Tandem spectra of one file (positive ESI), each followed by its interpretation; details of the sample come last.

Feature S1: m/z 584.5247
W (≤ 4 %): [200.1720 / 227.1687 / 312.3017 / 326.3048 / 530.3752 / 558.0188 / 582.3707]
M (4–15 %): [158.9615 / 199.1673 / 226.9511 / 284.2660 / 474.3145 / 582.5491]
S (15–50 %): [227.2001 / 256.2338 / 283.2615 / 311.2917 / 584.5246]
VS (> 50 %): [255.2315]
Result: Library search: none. Ranked ion formulas (unconfirmed): C35H70NO5+ (score 0.61, explains 41%). Top candidate: [M+NH4]+ of C35H66O5. If C35H70NO5+: fragments: 283.2615 C18H35O2+, 255.2315 C16H31O2+, 227.2001 C14H27O2+. It comes off at 643 s.

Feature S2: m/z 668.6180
W (≤ 4 %): [90.9758 / 265.9640 / 281.2417 / 283.1799 / 285.2743 / 310.2819 / 311.2473 / 362.9229]
M (4–15 %): [158.9639 / 226.9525]
S (15–50 %): [284.2679 / 309.2780 [C20H37O2+] / 312.2974 / 666.6024 / 668.6204 [C41H82NO5+ precursor]]
VS (> 50 %): [283.2624 [C18H35O2+] / 311.2928 [C20H39O2+]]
Result: Best ion formula, uncertain: C41H82NO5+. It comes off at 676 s.

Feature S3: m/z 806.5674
W (≤ 4 %): [109.1011 / 147.9849 / 465.2384 / 751.5142 / 804.5546]
M (4–15 %): [86.0985 / 164.9919 / 602.5216 / 604.5389 / 626.5210 / 750.5132]
S (15–50 %): [184.0725 / 601.5182 [C39H69O4+] / 603.5338 [C39H71O4+] / 623.5026 / 624.5074 / 625.5178 / 747.4935 [C43H72O8P+] / 748.4962 / 749.5084 [C43H74O8P+]]
VS (> 50 %): [146.9815 / 806.5654 [C46H81NO8P+ precursor]]
Result: Best ion formula, uncertain: C46H81NO8P+. Class: Glycerophospholipids. It comes off at 602 s.

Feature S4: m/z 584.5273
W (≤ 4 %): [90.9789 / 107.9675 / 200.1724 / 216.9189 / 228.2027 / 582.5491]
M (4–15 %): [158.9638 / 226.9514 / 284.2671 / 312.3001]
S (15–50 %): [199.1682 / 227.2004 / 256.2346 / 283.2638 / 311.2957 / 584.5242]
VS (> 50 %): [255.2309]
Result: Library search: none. Ranked ion formulas (unconfirmed): C35H70NO5+ (score 0.40, explains 54%). It comes off at 674 s.

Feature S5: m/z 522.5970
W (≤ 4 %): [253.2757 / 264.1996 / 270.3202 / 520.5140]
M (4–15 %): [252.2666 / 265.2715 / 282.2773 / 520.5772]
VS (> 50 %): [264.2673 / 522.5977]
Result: Ion formula C36H76N+; adduct and structure open. This scan alone may not settle the call. It comes off at 649 s.

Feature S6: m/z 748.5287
M (4–15 %): [97.0645 [C6H9O+] / 149.1308 / 203.1801 [C15H23+] / 294.3156 [C20H40N+] / 307.2965 / 308.2932 [C20H38NO+] / 330.2738 / 359.2605 / 388.2578 / 392.2926 / 603.5341 [C39H71O4+] / 611.5294 / 621.4905 [C37H68NO4P+•] / 623.4971 / 745.4775]
S (15–50 %): [148.9980 / 184.0727 / 362.2780 / 604.5412 [C39H72O4+•] / 605.5477 [C39H73O4+] / 606.5540]
VS (> 50 %): [361.2732 [C23H37O3+]]
Result: Best ion formula, uncertain: C43H75NO7P+. Class: Glycerophospholipids. It comes off at 630 s.

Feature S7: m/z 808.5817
W (≤ 4 %): [185.0766 / 465.2400]
M (4–15 %): [86.0978 / 164.9929 [C2H7NaO5P+] / 602.5210 / 604.5394 / 626.5204 / 627.5247 / 750.5142 / 751.5173]
S (15–50 %): [601.5190 / 603.5335 / 623.5029 / 624.5060 / 625.5168 / 747.4937 / 748.4999 / 749.5085 [C41H75NaO8P+]]
VS (> 50 %): [146.9812 [C2H5NaO4P+] / 184.0725 / 806.5658 / 808.5819 [C44H84NNaO8P+ precursor]]
Result: Ion formula C44H84NNaO8P+; adduct and structure open. Class: Glycerophospholipids. This scan alone may not settle the call. It comes off at 605 s.

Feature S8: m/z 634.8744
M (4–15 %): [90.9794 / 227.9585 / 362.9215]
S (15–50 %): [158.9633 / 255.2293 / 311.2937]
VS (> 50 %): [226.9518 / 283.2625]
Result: Reads as inorganic or metal-containing ion. It comes off at 665 s.

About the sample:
Organism or sample type: Mus musculus
Acquired on: impact
Preparation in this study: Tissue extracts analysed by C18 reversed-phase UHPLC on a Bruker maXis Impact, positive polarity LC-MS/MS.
Sample metadata: material: uterus; method: C18 RP-UHPLC positive maXis Impact
Keywords: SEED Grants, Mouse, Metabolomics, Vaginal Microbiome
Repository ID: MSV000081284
